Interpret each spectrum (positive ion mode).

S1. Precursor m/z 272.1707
Large (over 30%): 87.044 [C4H7O2+]
Medium (10 to 30%): 219.123 [C10H19O5+ (loss of 2 H2O + NH3)]; 131.071 [C6H11O3+]
Small (up to 10%): 237.134 [C10H21O6+ (loss of H2O + NH3)]
ID: Likely formula C10H22O7 ([M+NH4]+, ion C10H26NO7+). Confidence 0.83. Eluted at 2.2 min.

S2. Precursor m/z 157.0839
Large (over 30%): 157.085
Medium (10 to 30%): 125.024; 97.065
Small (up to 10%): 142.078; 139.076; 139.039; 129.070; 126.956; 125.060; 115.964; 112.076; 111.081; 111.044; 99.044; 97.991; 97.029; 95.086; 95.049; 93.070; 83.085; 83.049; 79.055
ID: By mass alone: 111.044 C6H7O2+, 99.044 C5H7O2+, 97.029 C5H5O2+, 83.049 C5H7O+. Eluted at 2.2 min.

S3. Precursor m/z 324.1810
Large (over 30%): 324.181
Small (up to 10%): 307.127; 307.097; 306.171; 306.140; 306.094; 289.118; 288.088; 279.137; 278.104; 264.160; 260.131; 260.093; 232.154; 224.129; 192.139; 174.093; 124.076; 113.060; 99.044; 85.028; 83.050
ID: Best ion formula, uncertain: C17H26NO5+. This scan alone may not settle the call. Eluted at 2.3 min.

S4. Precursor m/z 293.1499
Large (over 30%): 293.151 [C15H21N2O4+ (precursor)]
Small (up to 10%): 276.088; 275.139 [C15H19N2O3+ (loss of H2O)]; 275.105; 263.140 [C14H19N2O3+ (loss of CH2O)]; 261.124 [C14H17N2O3+ (loss of CH4O)]; 257.099; 249.124 [C13H17N2O3+ (loss of C2H4O)]; 247.146; 247.108 [C13H15N2O3+ (loss of C2H6O)]; 206.118 [C12H16NO2+ (loss of C3H5NO2)]; 187.112 [C13H15O+]; 145.101 [C11H13+]; 136.076 [C8H10NO+]; 135.092 [C8H11N2+]; 117.074; 116.071 [C5H10NO2+]; 111.044 [C6H7O2+]; 108.081 [C7H10N+]; 99.044 [C5H7O2+]; 87.044 [C4H7O2+]; 85.029 [C4H5O2+]
ID: Best ion formula, uncertain: C15H21N2O4+. Confidence 0.56. Eluted at 2.3 min.
Chance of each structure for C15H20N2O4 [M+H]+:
- Epiderstatin, CC1CC(C)C(O)=NC1=CC(=O)CC1CC(=O)N=C(O)C1 (0.42)
- not listed (0.58)

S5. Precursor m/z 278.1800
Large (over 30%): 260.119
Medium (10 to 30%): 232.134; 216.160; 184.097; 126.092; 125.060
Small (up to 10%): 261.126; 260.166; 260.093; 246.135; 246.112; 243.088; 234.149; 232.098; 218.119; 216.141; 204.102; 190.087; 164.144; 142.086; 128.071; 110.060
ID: Unknown. Eluted at 2.3 min.

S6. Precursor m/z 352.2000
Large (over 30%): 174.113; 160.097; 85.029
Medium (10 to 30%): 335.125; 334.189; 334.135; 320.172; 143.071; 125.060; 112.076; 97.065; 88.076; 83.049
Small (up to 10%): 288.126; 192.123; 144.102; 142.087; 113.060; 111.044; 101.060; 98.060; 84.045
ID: Losses from the precursor: H2O to 334.189. By mass alone: 174.113 C8H16NO3+, 160.097 C7H14NO3+, 144.102 C7H14NO2+, 143.071 C7H11O3+, 125.060 C7H9O2+, 113.060 C6H9O2+, 112.076 C6H10NO+, 111.044 C6H7O2+, 101.060 C5H9O2+, 98.060 C5H8NO+, 97.065 C6H9O+, 88.076 C4H10NO+, 85.029 C4H5O2+, 84.045 C4H6NO+, 83.049 C5H7O+. Candidate ion formulas, none certain: C15H31ClN3O4+ (82% of fragment height). Eluted at 2.3 min.

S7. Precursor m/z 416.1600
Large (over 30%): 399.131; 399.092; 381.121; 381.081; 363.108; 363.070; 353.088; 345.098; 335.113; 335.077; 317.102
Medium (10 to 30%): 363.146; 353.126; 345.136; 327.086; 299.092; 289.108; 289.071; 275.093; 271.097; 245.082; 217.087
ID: Unknown. Eluted at 2.3 min.

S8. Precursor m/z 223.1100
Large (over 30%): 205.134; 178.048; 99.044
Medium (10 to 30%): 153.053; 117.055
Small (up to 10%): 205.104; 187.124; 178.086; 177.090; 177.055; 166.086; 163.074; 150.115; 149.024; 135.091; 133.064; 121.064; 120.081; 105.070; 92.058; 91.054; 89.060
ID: By mass alone: 117.055 C5H9O3+, 91.054 C7H7+, 89.060 C4H9O2+. Eluted at 2.4 min.

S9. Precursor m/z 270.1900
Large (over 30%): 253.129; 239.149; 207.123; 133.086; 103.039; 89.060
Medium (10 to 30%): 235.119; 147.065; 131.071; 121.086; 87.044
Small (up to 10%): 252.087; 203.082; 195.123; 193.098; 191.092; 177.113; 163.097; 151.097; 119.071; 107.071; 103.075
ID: By mass alone: 151.097 C6H15O4+, 121.086 C5H13O3+. Eluted at 2.4 min.

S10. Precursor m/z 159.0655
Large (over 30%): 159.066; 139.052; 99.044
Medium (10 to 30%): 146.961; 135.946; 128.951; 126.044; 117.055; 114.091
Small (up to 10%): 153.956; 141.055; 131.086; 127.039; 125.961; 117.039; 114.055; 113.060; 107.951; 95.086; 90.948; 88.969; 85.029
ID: The ion is C7H11O4+. Possibly formed in the source. Eluted at 2.4 min.

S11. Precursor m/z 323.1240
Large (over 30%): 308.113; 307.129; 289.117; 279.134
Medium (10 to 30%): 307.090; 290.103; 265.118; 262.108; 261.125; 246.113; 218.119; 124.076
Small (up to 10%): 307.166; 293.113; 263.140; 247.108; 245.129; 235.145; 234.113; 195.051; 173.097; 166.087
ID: Best ion formula, uncertain: C15H19N2O6+. This scan alone may not settle the call. Eluted at 2.4 min.

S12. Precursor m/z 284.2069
Large (over 30%): 239.149 [C10H23O6+ (loss of C2H7N)]; 133.086 [C6H13O3+]; 103.039 [C4H7O3+]; 89.060 [C4H9O2+]
Medium (10 to 30%): 221.102; 103.076 [C5H11O2+]; 87.044 [C4H7O2+]
Small (up to 10%): 267.108; 195.123; 191.092; 177.112; 165.076; 163.097; 151.097 [C6H15O4+]; 147.065 [C6H11O4+]; 119.071 [C5H11O3+]; 107.070; 99.044
ID: Likely formula C12H26O6 ([M+NH4]+, ion C12H30NO6+). Confidence 0.90. Eluted at 2.4 min.

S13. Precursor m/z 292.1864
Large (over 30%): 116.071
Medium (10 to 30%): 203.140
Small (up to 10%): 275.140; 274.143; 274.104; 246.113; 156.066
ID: By mass alone: 116.071 C5H10NO2+. Candidate ion formulas, none certain: C12H26N3O5+ (75% of fragment height). Eluted at 2.5 min.

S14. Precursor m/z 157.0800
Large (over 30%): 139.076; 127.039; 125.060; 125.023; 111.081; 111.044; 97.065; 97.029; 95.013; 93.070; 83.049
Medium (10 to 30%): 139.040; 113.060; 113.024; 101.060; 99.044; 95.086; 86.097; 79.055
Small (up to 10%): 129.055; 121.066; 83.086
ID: By mass alone: 95.086 C7H11+, 93.070 C7H9+, 83.086 C6H11+, 79.055 C6H7+. Eluted at 2.6 min.

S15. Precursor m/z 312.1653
Large (over 30%): 294.136; 294.095; 267.107 [C10H19O8+ (loss of C2H7N)]; 221.103 [C9H17O6+ (loss of C3H9NO2)]; 103.076 [C5H11O2+]; 103.039 [C4H7O3+]; 87.044 [C4H7O2+]
Medium (10 to 30%): 295.128; 294.172; 276.087; 266.101; 250.108; 248.130; 248.092; 204.102; 191.092 [C8H15O5+]; 163.097 [C7H15O4+]; 147.065 [C6H11O4+]; 139.039 [C7H7O3+]; 119.071 [C5H11O3+]; 99.044 [C5H7O2+]; 89.060 [C4H9O2+]
ID: Best ion formula, uncertain: C12H26NO8+. Another ion of the same compound would help confirm this. Confidence 0.86. Eluted at 2.6 min.

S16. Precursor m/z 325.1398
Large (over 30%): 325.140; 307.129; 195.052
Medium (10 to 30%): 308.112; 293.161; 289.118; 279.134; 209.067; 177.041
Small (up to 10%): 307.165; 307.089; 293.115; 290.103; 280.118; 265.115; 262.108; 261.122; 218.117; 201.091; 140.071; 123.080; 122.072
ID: Best ion formula, uncertain: C15H21N2O6+. Eluted at 2.6 min.

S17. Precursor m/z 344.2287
Large (over 30%): 175.097 [C8H15O4+]; 87.044 [C4H7O2+]
Medium (10 to 30%): 263.150 [C12H23O6+ (loss of C2H11NO2)]
Small (up to 10%): 327.110; 326.217; 326.127; 309.134; 309.098; 308.116; 291.124; 291.087; 281.103; 263.092; 245.082; 235.098; 217.088; 157.086; 133.086; 131.070 [C6H11O3+]; 113.060; 102.055; 89.060 [C4H9O2+]
ID: Tentatively heptaethylene glycol, OCCOCCOCCOCCOCCOCCOCCO (C14H30O8, [M+NH4]+). Confidence 0.68. Eluted at 2.6 min.
Chance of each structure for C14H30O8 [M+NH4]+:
- heptaethylene glycol, OCCOCCOCCOCCOCCOCCOCCO (0.68)
- not listed (0.32)

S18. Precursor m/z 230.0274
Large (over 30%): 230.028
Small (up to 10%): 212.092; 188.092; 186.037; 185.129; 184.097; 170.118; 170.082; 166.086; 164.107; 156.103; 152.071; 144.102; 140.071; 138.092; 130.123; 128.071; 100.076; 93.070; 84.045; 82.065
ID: Losses from the precursor: CO2 to 186.037. Eluted at 2.6 min.

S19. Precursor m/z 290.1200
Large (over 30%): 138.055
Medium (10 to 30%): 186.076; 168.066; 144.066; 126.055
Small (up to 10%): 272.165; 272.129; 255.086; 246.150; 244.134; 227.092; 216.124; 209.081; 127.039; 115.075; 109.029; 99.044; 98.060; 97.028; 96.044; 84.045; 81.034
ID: By mass alone: 138.055 C7H8NO2+, 126.055 C6H8NO2+, 98.060 C5H8NO+, 96.044 C5H6NO+. Eluted at 2.6 min.

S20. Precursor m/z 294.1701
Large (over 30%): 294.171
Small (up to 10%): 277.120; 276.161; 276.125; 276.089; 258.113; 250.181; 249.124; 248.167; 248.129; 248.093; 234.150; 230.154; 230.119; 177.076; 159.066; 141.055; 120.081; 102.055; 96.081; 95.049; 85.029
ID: Best ion formula, uncertain: C16H24NO4+. This scan alone may not settle the call. Eluted at 2.6 min.

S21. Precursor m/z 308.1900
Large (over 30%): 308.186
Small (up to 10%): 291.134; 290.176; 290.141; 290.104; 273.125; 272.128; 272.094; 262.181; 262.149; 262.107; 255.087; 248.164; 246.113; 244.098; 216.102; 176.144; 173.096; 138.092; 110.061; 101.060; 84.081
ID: Losses from the precursor: C2H6O to 262.149. By mass alone: 101.060 C5H9O2+, 84.081 C5H10N+. Eluted at 2.6 min.

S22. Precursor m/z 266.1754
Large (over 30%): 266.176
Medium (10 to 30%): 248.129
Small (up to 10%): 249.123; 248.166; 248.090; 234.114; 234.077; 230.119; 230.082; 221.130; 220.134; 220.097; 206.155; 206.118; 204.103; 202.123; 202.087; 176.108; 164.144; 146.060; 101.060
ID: Best ion formula, uncertain: C15H24NO3+. Eluted at 2.6 min.

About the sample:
Source given for the study: environmental samples
Acquired on: Q Exactive
Sample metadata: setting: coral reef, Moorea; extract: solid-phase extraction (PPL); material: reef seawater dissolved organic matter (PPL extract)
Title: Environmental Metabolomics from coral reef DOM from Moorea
